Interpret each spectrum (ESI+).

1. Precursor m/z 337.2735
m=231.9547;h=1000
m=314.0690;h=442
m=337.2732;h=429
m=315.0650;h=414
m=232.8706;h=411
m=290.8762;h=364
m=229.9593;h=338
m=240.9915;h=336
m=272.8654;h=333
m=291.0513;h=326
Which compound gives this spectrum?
The ion is C21H37O3+. A better scan would help confirm this. Some main peaks are unassigned, so the spectrum may be mixed. RT = 12.1 min

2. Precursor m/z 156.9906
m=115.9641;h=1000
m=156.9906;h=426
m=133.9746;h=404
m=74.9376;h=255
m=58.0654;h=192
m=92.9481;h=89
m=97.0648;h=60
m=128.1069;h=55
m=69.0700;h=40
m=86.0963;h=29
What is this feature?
Likely inorganic or metal-containing ion. RT = 12.1 min

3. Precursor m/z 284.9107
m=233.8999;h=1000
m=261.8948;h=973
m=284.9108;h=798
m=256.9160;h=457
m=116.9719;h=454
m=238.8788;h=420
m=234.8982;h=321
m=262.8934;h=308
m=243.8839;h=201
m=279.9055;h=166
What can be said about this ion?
Likely inorganic or metal-containing ion. RT = 12.1 min

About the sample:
Organism: Alternaria
Instrument: Q Exactive
Material: fungal culture extract
Method: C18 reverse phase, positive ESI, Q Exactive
Time: 3 weeks
Extract: ethyl acetate
Data set: Chemical and Genetic Fungal Diversity
